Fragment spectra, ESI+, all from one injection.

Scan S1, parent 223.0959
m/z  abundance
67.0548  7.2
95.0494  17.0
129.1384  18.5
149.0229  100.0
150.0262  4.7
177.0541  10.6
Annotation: Likely Diethyl phthalate, CCOC(=O)c1ccccc1C(=O)OCC (C12H14O4, [M+H]+). Class: Benzene and substituted derivatives. Estimated probability 0.77. Retention 113 s.
Structure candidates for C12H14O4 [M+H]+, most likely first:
- Diethyl phthalate, CCOC(=O)c1ccccc1C(=O)OCC (0.77)
- something else (0.23)
Peak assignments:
- 67.0548 C5H7+
- 95.0494 C6H7O+
- 149.0229 C8H5O3+ loss of C4H10O
- 177.0541 C10H9O3+ loss of C2H6O

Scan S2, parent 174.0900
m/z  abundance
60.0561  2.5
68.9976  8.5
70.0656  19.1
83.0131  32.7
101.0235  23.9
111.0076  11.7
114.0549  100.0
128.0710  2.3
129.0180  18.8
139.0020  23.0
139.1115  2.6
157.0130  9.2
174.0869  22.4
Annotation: Fragments with one fitting formula: 101.0235 C4H5O3+, 70.0656 C4H8N+. Commonly read as 70.0656 (proline immonium), though other structures fit. Retention 118 s.

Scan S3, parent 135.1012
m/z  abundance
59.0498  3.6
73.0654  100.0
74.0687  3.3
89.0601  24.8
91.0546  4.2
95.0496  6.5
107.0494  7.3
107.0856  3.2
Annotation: Likely 2-(2-Ethoxyethoxy)ethanol, CCOCCOCCO (C6H14O3, [M+H]+). Class: Organooxygen compounds. Estimated probability 0.80. Retention 114 s.
Structure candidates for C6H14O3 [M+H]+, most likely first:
- 2-(2-Ethoxyethoxy)ethanol, CCOCCOCCO (0.80)
- something else (0.20)
Peak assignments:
- 73.0654 C4H9O+ (*CCOCC)
- 89.0601 C4H9O2+ loss of C2H6O

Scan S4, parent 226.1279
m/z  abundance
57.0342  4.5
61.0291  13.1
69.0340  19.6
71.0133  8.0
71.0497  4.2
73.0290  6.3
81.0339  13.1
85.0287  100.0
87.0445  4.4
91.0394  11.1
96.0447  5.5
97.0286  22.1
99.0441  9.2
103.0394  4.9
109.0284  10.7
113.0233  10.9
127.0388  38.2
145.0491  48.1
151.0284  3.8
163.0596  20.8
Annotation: Tentatively Eleutheroside C, CCOC1OC(CO)C(O)C(O)C1O or a related isomer (C8H16O6, [M+NH4]+). Class: Organooxygen compounds. Estimated probability 0.62. Retention 114 s.
Structure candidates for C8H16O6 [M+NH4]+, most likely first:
- Eleutheroside C, CCOC1OC(CO)C(O)C(O)C1O (0.62)
- 5-ethoxy-2-(hydroxymethyl)oxane-3,4,5-triol, CCOC1(O)COC(CO)C(O)C1O (0.05)
- something else (0.33)
Peak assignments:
- 57.0342 C3H5O+
- 61.0291 C2H5O2+
- 69.0340 C4H5O+
- 71.0133 C3H3O2+
- 71.0497 C4H7O+
- 73.0290 C3H5O2+
- 81.0339 C5H5O+
- 85.0287 C4H5O2+
- 87.0445 C4H7O2+
- 91.0394 C3H7O3+
- 97.0286 C5H5O2+
- 99.0441 C5H7O2+
- 103.0394 C4H7O3+
- 109.0284 C6H5O2+
- 113.0233 C5H5O3+
- 127.0388 C6H7O3+ loss of C2H13NO3
- 145.0491 C6H9O4+ loss of C2H11NO2
- 163.0596 C6H11O5+ loss of C2H9NO

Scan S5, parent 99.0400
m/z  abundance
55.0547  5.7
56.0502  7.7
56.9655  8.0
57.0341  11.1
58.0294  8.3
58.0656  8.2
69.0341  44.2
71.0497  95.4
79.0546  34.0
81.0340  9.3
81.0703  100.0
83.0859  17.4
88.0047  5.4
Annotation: Unassigned. Retention 120 s.

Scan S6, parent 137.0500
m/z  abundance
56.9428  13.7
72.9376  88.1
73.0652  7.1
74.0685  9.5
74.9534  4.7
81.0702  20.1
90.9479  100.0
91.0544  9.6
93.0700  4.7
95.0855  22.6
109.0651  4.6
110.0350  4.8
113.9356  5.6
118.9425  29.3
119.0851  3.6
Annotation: Fragments with one fitting formula: 73.0652 C4H9O+. Retention 118 s.

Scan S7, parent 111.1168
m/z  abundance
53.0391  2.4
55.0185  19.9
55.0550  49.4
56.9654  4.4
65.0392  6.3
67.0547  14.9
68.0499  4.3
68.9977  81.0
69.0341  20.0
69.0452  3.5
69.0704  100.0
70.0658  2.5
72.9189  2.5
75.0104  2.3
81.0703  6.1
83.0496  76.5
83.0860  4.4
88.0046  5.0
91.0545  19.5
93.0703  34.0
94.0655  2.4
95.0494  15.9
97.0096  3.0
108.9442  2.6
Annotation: Best ion formula, uncertain: C8H15+. Retention 114 s.

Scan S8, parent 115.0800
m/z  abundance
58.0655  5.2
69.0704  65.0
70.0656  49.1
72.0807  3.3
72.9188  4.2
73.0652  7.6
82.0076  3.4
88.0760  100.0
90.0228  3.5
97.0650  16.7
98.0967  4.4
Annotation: No confident match or formula. Retention 119 s.

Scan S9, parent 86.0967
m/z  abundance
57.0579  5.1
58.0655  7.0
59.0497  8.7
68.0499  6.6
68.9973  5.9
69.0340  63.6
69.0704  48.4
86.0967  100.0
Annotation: Losses from the precursor: NH3 to 69.0704, C2H4 to 58.0655. Fragments with one fitting formula: 69.0704 C5H9+, 58.0655 C3H8N+. Retention 112 s.

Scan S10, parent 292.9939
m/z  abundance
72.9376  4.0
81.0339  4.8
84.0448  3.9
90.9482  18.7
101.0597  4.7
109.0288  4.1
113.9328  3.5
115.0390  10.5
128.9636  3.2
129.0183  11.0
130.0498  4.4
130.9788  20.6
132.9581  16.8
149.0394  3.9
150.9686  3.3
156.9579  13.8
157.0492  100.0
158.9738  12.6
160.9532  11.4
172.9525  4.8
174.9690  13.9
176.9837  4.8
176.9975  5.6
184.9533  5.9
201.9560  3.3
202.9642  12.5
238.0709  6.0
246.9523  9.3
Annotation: Candidate ion formulas, none certain: C7H12NaO7P2+ (score 0.17, explains 78%). Losses from the precursor: C5H8O4 to 160.9532. Retention 119 s.

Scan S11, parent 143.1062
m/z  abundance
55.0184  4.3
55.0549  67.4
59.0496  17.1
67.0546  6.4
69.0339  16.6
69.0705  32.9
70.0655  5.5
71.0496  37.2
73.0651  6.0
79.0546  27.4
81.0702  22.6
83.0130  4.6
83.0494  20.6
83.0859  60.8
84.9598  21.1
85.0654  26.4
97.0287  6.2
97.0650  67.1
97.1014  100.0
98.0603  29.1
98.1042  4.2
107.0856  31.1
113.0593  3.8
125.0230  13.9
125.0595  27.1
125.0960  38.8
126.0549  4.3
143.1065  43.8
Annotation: Ion C8H15O2+, likely [M+H]+ of C8H14O2; structure open. Estimated probability 0.81. Retention 118 s.
Peak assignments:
- 55.0184 C3H3O+ loss of C5H12O
- 55.0549 C4H7+ loss of C4H8O2
- 59.0496 C3H7O+ loss of C5H8O
- 67.0546 C5H7+ loss of C3H8O2
- 69.0339 C4H5O+ loss of C4H10O
- 69.0705 C5H9+ loss of C3H6O2
- 71.0496 C4H7O+ loss of C4H8O
- 73.0651 C4H9O+ loss of C4H6O
- 79.0546 C6H7+ loss of C2H8O2
- 81.0702 C6H9+ loss of C2H6O2
- 83.0494 C5H7O+ loss of C3H8O
- 83.0859 C6H11+ loss of C2H4O2
- 85.0654 C5H9O+ loss of C3H6O
- 97.0650 C6H9O+ loss of C2H6O
- 97.1014 C7H13+ loss of CH2O2
- 107.0856 C8H11+ loss of 2 H2O
- 125.0960 C8H13O+ loss of H2O
- 143.1065 C8H15O2+ (precursor)

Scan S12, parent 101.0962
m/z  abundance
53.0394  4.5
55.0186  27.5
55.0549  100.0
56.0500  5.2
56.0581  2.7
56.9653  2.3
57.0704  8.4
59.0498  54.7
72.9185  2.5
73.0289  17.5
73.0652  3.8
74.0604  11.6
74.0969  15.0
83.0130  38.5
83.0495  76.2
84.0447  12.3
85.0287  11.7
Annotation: Ion C6H13O+, likely [M+H]+ of C6H12O; structure open. Retention 120 s.

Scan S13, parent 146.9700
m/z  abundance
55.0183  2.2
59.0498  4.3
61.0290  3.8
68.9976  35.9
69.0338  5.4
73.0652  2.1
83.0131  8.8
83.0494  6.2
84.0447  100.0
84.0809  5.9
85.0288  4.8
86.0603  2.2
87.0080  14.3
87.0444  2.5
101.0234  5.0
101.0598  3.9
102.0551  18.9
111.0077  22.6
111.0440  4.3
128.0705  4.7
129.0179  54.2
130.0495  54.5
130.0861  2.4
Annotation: Unknown. Retention 121 s.

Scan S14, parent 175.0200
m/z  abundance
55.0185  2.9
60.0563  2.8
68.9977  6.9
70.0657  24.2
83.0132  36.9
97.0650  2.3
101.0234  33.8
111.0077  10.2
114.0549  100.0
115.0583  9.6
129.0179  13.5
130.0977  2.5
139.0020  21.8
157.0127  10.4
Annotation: No annotation. Retention 115 s.

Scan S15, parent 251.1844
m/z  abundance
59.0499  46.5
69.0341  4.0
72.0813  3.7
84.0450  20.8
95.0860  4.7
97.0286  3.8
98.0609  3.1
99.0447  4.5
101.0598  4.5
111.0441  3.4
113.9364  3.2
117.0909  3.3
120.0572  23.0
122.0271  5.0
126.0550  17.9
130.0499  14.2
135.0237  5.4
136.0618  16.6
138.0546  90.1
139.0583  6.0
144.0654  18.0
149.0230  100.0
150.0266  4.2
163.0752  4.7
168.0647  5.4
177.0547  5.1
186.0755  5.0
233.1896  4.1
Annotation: Fragments with one fitting formula: 84.0450 C4H6NO+. Commonly read as 84.0450 (glutamate or glutamine fragment), though other structures fit. Retention 113 s.

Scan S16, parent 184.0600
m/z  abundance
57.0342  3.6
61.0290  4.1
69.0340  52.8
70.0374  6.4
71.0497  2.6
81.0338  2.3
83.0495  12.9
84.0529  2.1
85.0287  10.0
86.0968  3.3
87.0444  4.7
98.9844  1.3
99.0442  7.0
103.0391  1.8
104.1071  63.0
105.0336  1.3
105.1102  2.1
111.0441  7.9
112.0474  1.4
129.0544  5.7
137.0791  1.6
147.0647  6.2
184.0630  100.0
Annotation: Fragments with one fitting formula: 129.0544 C6H9O3+, 111.0441 C6H7O2+, 99.0442 C5H7O2+, 87.0444 C4H7O2+, 85.0287 C4H5O2+, 83.0495 C5H7O+, 69.0340 C4H5O+, 61.0290 C2H5O2+. Retention 113 s.

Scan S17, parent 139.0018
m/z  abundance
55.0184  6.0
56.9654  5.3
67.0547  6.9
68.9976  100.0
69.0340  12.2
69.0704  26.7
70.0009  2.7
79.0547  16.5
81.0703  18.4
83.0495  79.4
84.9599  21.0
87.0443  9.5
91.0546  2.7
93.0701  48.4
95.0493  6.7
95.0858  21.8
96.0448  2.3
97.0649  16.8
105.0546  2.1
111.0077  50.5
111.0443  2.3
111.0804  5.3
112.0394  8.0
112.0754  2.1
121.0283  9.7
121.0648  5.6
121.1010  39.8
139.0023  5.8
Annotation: Ion formula C6H3O4+; adduct and structure open. Another ion of the same compound would help confirm this. Some main peaks are unassigned, so the spectrum may be mixed. Retention 113 s.

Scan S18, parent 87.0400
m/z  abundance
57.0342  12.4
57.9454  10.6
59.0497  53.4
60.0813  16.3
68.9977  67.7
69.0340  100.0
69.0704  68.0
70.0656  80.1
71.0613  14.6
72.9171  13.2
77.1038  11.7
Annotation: No confident match or formula. Retention 120 s.

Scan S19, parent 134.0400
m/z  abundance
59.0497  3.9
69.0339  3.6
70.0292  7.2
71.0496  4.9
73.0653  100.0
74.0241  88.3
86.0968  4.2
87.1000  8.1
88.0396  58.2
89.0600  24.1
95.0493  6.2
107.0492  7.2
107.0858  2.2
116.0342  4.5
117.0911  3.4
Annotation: Fragments with one fitting formula: 89.0600 C4H9O2+, 73.0653 C4H9O+, 70.0292 C3H4NO+. Commonly read as 89.0600 (polyethylene glycol unit), though other structures fit. Retention 113 s.

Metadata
The study covers: Bacteria, Fungi
Mass spectrometer: Q Exactive Plus
Study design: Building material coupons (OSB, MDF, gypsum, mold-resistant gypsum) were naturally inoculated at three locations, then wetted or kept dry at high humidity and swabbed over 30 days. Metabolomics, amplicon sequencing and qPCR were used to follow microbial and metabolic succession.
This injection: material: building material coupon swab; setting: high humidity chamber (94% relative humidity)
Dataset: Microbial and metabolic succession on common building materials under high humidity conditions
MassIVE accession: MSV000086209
